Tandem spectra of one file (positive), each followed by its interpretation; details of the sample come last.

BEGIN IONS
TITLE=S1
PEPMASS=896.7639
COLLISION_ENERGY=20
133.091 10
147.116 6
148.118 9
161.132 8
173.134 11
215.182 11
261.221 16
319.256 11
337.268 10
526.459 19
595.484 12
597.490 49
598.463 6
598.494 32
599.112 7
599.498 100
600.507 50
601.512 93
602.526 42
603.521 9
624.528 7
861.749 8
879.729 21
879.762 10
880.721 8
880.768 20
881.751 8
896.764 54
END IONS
Ion formula C57H102NO6+; adduct and structure open. RT 485 s.

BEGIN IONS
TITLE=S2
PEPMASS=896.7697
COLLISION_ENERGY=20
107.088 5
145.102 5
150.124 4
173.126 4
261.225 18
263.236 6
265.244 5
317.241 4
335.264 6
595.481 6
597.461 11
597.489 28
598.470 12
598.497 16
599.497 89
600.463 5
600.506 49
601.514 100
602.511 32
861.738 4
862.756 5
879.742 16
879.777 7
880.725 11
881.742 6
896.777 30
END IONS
Ion formula C57H102NO6+; adduct and structure open. A better scan would help confirm this. RT 484 s.

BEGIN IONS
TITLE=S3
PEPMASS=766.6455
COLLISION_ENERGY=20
107.086 21 C8H11+
109.102 29 C8H13+
119.082 8
121.102 28
123.118 19 C9H15+
135.117 32 C10H15+
137.131 19
147.117 9 C11H15+
149.133 35 C11H17+
151.076 100 C9H11O2+
152.080 16
159.116 8 C12H15+
161.131 16
163.140 8
163.150 17
177.162 17
189.089 7
189.166 13
191.108 12 C12H15O2+
191.178 7 C14H23+
203.180 14 C15H23+
217.123 8 C14H17O2+
217.193 10
229.123 14 C15H17O2+
467.409 8
523.467 15
749.620 9 C53H81O2+
766.643 18 C53H84NO2+ precursor
END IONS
Ion C53H84NO2+, likely [M+NH4]+ of C53H80O2; structure open. RT 475 s.
Candidates for C53H80O2 [M+NH4]+, with the chance of each: Plastoquinone, CC(C)=CCCC(C)=CCCC(C)=CCCC(C)=CCCC(C)=CCCC(C)=CCCC(C)=CCCC(C)=CCCC(C)=CCC1=CC(=O)C(C)=C(C)C1=O (0.46) | CC(C)=CCCC(C)=CCCC(C)=CCCC(C)=CCCC(C)=CCCC=C(C)CCC(C)=CCCC(C)=CCCC(C)=CCC1=CC(=O)C(C)=C(C)C1=O (0.04) | not listed (0.50)

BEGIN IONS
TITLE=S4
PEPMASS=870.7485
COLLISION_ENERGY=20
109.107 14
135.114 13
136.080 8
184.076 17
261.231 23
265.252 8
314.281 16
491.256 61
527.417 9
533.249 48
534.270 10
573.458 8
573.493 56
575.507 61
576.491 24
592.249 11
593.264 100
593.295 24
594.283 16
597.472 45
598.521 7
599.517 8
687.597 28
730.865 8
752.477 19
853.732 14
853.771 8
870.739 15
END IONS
Best ion formula, uncertain: C55H100NO6+. Much of the strong signal is not assigned to this ion. RT 482 s.

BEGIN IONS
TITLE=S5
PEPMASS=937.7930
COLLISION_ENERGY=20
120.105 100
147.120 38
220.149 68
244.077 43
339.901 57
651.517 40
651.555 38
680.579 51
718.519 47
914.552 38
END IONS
Ion formula C59H105N2O6+; adduct and structure open. Another ion of the same compound would help confirm this. Much of the strong signal is not assigned to this ion. RT 481 s.

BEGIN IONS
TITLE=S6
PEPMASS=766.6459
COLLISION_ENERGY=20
107.084 17
109.101 15 C8H13+
111.123 14
121.100 10 C9H13+
121.106 11
123.109 18
123.121 15
135.115 24
147.117 11 C11H15+
149.134 43
151.074 100 C9H11O2+
152.077 12
161.135 14
163.148 18 C12H19+
177.092 12 C11H13O2+
177.163 14 C13H21+
191.108 20
191.181 10 C14H23+
203.182 13
217.124 13 C14H17O2+
225.112 15
273.252 10
467.411 38 C32H53NO+•
523.472 45 C36H61NO+•
524.476 13
551.501 27
551.538 21
552.494 12 C38H64O2+•
END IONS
Best ion formula, uncertain: C53H84NO2+. A better scan would help confirm this. RT 476 s.

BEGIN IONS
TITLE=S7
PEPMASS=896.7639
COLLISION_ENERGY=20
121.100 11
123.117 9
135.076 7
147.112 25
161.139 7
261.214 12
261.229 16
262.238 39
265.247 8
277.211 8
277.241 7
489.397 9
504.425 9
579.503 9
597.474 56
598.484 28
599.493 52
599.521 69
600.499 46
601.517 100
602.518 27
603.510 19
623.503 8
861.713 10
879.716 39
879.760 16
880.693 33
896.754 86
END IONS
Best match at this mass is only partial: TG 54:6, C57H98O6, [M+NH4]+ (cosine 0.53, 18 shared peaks). Formula: undetermined. Fragments with one fitting formula: 161.139 C6H17N4O+, 147.112 C6H15N2O2+, 123.117 C9H15+. RT 485 s.

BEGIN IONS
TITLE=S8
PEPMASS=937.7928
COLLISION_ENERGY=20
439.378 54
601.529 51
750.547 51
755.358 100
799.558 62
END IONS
Ion formula C59H105N2O6+; adduct and structure open. Another ion of the same compound would help confirm this. RT 480 s.

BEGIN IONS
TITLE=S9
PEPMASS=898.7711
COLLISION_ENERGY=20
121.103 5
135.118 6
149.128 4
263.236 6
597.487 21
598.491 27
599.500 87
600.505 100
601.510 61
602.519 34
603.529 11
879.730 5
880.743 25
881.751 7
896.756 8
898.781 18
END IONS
Ion formula C57H102NO6+; adduct and structure open. What was isolated is the M+2 isotope of that ion. RT 480 s.

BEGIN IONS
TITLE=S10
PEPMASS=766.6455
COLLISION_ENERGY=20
107.078 8
107.086 23 C8H11+
109.101 45 C8H13+
121.101 31 C9H13+
123.116 38 C9H15+
133.103 11
135.118 36 C10H15+
137.133 30 C10H17+
147.116 16 C11H15+
149.133 40 C11H17+
151.076 100 C9H11O2+
161.139 9
163.144 22
177.164 27 C13H21+
189.086 8
189.161 11
191.108 13 C12H15O2+
191.178 16 C14H23+
202.168 12
203.178 11
215.102 8
217.121 8 C14H17O2+
217.197 9
242.134 17
331.259 9
467.402 9
523.474 44 C36H61NO+•
551.501 19
END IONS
Best ion formula, uncertain: C53H84NO2+. A better scan would help confirm this. RT 475 s.

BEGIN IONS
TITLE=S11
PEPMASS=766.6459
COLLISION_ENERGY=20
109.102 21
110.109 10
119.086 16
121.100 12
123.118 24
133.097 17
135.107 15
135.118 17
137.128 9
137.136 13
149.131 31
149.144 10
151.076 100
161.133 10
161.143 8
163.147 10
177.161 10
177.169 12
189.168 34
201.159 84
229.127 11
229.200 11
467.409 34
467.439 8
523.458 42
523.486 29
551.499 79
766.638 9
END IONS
Best ion formula, uncertain: C53H84NO2+. A better scan would help confirm this. Much of the strong signal is not assigned to this ion. RT 476 s.

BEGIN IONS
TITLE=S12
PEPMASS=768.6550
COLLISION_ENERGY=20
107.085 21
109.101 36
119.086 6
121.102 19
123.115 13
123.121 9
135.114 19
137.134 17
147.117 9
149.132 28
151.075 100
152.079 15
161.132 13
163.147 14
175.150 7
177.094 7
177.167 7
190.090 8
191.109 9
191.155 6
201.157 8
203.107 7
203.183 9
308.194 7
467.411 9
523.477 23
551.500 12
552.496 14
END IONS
Best ion formula, uncertain: C53H84NO2+. What was isolated is the M+2 isotope of that ion. RT 474 s.

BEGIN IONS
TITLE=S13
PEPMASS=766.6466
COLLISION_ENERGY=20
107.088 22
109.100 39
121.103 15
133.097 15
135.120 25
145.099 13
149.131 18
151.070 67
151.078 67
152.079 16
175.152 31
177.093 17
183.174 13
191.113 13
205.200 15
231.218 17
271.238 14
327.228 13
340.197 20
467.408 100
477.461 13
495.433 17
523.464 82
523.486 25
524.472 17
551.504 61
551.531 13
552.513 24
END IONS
Best ion formula, uncertain: C53H84NO2+. A better scan would help confirm this. Much of the strong signal is not assigned to this ion. RT 477 s.

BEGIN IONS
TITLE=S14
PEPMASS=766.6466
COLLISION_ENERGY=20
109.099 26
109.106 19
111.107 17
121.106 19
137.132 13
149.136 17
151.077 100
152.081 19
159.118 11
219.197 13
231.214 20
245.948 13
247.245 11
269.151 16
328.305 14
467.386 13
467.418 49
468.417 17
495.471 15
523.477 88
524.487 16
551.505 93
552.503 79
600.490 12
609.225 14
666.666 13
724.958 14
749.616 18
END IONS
Best ion formula, uncertain: C53H84NO2+. A better scan would help confirm this. Much of the strong signal is not assigned to this ion. RT 478 s.

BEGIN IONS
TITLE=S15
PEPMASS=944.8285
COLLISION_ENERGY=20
135.121 4
147.121 4
161.132 6 C12H17+
217.188 5
256.216 9
257.227 6 C19H29+
287.278 4
397.382 100 C29H49+
398.388 35
496.404 5
513.406 5 C37H53O+
513.428 4 C34H57O3+
944.830 10 C59H110NO7+ precursor
END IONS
[M+NH4]+ of C59H106O7; probably CCCCCCCCCCCCCCCCCCCCCCCC(=O)OCC1OC(OC2CCC3(C)C(=CCC4C3CCC3(C)C(C(C)CCC(CC)C(C)C)CCC43)C2)C(O)C(O)C1O or a near isomer. Likely class: Steroids and steroid derivatives. RT 481 s.
Candidates for C59H106O7 [M+NH4]+, with the chance of each: CCCCCCCCCCCCCCCCCCCCCCCC(=O)OCC1OC(OC2CCC3(C)C(=CCC4C3CCC3(C)C(C(C)CCC(CC)C(C)C)CCC43)C2)C(O)C(O)C1O (0.35) | CCCCCCCCCCCCCCCCCCCCCCCC(=O)OC1C(CO)OC(OC2CCC3(C)C(=CCC4C3CCC3(C)C(C(C)CCC(CC)C(C)C)CCC43)C2)C(O)C1O (in silico) (0.04) | not listed (0.61)

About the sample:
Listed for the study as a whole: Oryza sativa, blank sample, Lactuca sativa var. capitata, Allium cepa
Instrument: Waters Xevo G2 Q-Tof
This injection: organism: Ananas comosus; tissue: vegetative shoot apex, leaf
Project: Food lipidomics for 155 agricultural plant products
